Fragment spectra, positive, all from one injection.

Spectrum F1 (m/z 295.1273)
295.1295 (999, precursor), 139.0503 (561, C6H7N2O2+), 97.0649 (446, C6H9O+), 120.0808 (332, C8H10N+), 139.0756 (129, C8H11O2+), 277.1206 (112), 121.0399 (111, C6H5N2O+), 96.0810 (100, C6H10N+), 95.0494 (96, C6H7O+), 99.0442 (89, C5H7O2+), 114.0916 (51, C6H12NO+), 148.0591 (49), 84.0810 (47, C5H10N+), 111.0800 (39, C7H11O+), 277.1532 (39), 85.0283 (38, C4H5O2+), 279.3336 (37), 70.0655 (37, C4H8N+), 86.0963 (37, C5H12N+), 84.0508 (31), 76.8853 (30)
Likely formula C14H18N2O5 ([M+H]+, ion C14H19N2O5+). Confidence 0.75. RT = 0.5 min

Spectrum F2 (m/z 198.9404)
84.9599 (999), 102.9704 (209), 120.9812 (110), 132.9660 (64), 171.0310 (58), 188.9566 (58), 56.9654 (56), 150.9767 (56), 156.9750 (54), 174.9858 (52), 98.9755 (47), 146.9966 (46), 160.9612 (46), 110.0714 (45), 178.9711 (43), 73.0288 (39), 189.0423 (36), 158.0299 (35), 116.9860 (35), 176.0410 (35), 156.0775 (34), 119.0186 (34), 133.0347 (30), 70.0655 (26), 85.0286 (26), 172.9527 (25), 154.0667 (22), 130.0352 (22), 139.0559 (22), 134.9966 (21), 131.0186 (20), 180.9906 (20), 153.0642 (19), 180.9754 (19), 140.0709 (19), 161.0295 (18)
Reads as inorganic or metal-containing ion. Confidence 0.80. RT = 0.3 min

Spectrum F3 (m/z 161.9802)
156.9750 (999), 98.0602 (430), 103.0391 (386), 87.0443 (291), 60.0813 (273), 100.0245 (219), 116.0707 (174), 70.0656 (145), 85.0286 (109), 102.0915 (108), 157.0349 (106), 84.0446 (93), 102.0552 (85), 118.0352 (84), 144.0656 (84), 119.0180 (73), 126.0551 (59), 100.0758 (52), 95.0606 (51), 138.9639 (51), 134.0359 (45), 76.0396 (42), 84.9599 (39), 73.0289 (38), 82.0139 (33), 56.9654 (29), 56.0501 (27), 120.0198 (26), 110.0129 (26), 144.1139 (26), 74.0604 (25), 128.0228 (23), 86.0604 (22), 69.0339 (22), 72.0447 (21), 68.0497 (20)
No annotation. RT = 0.4 min

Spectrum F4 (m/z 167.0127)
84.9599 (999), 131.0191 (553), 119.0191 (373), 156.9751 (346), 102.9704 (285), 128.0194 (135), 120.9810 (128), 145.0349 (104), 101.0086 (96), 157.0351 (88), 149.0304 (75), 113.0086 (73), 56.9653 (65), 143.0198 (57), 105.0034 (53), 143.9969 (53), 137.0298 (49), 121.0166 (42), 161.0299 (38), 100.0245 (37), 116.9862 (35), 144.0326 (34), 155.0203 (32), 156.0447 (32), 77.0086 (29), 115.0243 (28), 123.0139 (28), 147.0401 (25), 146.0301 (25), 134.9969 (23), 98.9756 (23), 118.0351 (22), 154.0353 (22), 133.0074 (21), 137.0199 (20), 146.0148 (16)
Reads as metal adduct ion. Confidence 0.66. RT = 0.2 min

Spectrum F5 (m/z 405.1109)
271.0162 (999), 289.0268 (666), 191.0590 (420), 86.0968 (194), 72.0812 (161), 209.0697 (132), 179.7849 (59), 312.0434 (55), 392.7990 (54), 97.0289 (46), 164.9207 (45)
Fragments with one fitting formula: 86.0968 C5H12N+, 72.0812 C4H10N+. RT = 0.6 min

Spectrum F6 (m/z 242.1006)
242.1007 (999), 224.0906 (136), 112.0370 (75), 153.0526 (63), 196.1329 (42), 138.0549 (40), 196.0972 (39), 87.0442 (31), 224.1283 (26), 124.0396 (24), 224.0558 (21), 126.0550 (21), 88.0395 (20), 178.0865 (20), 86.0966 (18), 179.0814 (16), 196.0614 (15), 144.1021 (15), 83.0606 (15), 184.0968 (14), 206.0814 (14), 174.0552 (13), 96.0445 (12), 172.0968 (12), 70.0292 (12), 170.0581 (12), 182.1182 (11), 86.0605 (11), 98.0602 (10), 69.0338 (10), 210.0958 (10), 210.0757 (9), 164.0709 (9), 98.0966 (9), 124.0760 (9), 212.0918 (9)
Ion formula probably C9H17NNaO5+. RT = 0.5 min

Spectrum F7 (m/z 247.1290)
72.0812 (999, C4H10N+), 118.0864 (809, C5H12NO2+), 84.0446 (430, C4H6NO+), 184.0969 (273, C9H14NO3+ loss of CH5NO2), 130.0501 (203, C5H8NO3+), 230.1021 (167, C10H16NO5+ loss of NH3), 86.0967 (129, C5H12N+), 201.1324 (85), 70.0655 (59, C4H8N+), 156.1021 (56, C8H14NO2+ loss of C2H5NO3), 175.1190 (53), 116.0706 (41, C5H10NO2+), 215.0893 (39), 188.0919 (36), 144.1017 (32), 173.0123 (30), 115.0865 (30), 187.1087 (29), 191.0223 (28), 55.0549 (27), 112.0759 (26), 229.1220 (25), 229.0697 (25), 201.0729 (19), 95.9598 (19), 114.0555 (18), 75.9519 (16)
Tentatively gamma-glutamylvaline, CC(C)C(NC(=O)CCC(N)C(=O)O)C(=O)O (C10H18N2O5, [M+H]+). Confidence 0.69. RT = 0.5 min.
Candidates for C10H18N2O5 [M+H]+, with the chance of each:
  gamma-glutamylvaline, CC(C)C(NC(=O)CCC(N)C(=O)O)C(=O)O 69%
  2-amino-5-[[(1S)-1-carboxybutyl]amino]-5-oxopentanoic acid, CCCC(NC(=O)CCC(N)C(=O)O)C(=O)O 4%
  something else 27%

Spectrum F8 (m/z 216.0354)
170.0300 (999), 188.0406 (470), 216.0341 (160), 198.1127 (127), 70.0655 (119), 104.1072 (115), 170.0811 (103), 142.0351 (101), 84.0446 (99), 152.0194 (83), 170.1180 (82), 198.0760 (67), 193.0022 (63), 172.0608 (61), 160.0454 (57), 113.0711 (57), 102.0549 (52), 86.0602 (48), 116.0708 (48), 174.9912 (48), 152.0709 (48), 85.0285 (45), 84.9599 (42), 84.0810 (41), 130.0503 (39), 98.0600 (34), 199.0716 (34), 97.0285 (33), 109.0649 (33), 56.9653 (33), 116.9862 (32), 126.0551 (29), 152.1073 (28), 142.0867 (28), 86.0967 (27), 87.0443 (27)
Mass differences fit CO to 188.0406, CH2O2 to 170.0300, C2H2O3 to 142.0351. RT = 0.4 min

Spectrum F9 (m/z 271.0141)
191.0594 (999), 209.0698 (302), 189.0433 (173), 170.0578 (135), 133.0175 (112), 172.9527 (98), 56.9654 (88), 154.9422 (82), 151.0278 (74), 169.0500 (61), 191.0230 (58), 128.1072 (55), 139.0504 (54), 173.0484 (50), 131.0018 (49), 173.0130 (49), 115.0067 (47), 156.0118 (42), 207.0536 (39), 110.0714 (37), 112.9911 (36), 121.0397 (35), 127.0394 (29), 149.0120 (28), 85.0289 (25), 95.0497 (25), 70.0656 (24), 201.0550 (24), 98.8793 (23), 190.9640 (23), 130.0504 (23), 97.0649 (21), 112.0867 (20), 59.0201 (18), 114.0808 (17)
Fragments with one fitting formula: 139.0504 C6H7N2O2+. RT = 0.5 min

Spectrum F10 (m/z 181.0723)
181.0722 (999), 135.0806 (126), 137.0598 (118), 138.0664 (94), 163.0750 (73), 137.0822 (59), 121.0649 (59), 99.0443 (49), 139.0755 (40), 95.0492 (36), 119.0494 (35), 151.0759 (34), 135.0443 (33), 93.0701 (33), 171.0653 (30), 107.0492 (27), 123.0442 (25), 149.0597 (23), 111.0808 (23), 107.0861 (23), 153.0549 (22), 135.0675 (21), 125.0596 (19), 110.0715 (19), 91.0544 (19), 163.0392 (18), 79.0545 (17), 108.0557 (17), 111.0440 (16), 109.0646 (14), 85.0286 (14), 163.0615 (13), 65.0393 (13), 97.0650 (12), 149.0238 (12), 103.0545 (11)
Likely formula C7H8N4O2 ([M+H]+, ion C7H9N4O2+). RT = 0.5 min

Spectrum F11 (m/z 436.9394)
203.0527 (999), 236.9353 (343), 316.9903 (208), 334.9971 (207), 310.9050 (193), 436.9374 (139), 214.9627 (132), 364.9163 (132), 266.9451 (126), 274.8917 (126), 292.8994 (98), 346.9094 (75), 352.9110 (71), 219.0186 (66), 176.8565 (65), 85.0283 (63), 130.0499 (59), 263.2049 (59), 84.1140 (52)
Fragments with one fitting formula: 130.0499 C5H8NO3+, 85.0283 C4H5O2+. RT = 0.4 min

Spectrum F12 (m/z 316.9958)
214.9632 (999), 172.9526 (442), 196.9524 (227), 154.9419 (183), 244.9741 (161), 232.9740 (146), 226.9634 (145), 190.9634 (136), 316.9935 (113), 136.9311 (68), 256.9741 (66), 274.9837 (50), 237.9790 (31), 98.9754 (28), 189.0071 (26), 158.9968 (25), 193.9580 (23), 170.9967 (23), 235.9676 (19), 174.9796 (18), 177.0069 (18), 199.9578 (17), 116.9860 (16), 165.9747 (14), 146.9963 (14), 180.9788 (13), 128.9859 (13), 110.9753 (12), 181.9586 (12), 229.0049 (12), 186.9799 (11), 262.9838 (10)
Reads as inorganic or metal-containing ion. Confidence 0.80. RT = 0.3 min

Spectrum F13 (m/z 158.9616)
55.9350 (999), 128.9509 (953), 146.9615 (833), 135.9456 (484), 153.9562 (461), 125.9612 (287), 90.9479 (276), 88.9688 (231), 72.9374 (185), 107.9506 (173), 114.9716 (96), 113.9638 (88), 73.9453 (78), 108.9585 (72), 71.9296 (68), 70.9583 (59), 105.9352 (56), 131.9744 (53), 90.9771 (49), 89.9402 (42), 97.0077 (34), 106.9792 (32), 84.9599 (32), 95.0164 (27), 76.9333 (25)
Reads as inorganic or metal-containing ion. Confidence 0.80. RT = 0.1 min

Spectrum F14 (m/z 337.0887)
191.0197 (999, C7H11O2S2+), 173.0092 (462, C7H9OS2+), 145.0143 (356), 127.0213 (320, C6H7OS+), 85.0109 (148, C4H5S+), 208.0465 (143, C7H14NO2S2+), 129.0659 (116, C5H9N2O2+), 130.0499 (109, C5H8NO3+), 256.0646 (104, C11H14NO4S+ loss of CH7NOS), 319.0793 (92, C12H19N2O4S2+ loss of H2O), 163.0246 (74, C6H11OS2+), 101.0711 (68, C4H9N2O+), 273.0912 (65, C11H17N2O4S+ loss of CH4OS), 130.9984 (57), 84.0448 (56, C4H6NO+), 99.0265 (51, C5H7S+), 143.0166 (51, C6H7O2S+), 147.0766 (40, C5H11N2O3+), 144.0479 (34), 101.0422 (31), 115.0216 (28), 254.0480 (25), 217.0020 (21), 193.0018 (21), 255.0793 (20), 97.0110 (19), 292.0673 (18), 190.0358 (17), 256.9890 (17), 94.0413 (16), 111.0440 (15), 139.0503 (15), 306.7276 (15), 125.0062 (15), 319.1310 (13), 83.0493 (13)
Likely formula C12H20N2O5S2 ([M+H]+, ion C12H21N2O5S2+). Likely class: Carboxylic acids and derivatives. Confidence 0.74. RT = 0.5 min

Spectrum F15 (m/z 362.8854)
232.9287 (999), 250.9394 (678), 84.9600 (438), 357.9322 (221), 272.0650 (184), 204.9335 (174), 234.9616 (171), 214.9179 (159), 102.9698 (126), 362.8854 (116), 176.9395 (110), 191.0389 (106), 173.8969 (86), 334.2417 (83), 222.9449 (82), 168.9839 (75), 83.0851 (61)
Reads as inorganic or metal-containing ion. Confidence 0.80. RT = 0.2 min

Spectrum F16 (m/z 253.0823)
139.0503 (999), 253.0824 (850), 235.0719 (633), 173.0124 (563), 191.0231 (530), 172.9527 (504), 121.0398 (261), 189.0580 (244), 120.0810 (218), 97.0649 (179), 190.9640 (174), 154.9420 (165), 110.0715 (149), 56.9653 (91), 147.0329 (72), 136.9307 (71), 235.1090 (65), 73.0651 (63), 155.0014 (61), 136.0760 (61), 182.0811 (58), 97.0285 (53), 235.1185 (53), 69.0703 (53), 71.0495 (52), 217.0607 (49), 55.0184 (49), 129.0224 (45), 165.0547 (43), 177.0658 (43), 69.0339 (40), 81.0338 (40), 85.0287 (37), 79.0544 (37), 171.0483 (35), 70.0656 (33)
Ion formula C11H13N2O5+; adduct and structure open. A better scan would help confirm this. RT = 0.4 min

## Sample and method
Organism: Homo sapiens
Instrument: Q Exactive
Extract: ethanol-water (1:1)
Clinical group: Staphylococcus aureus device infection
Method: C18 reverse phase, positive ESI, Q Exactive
Treatment: bacteriophage therapy with antibiotics
Material: skin swab
Time: day 10
Project: Bacteriophage
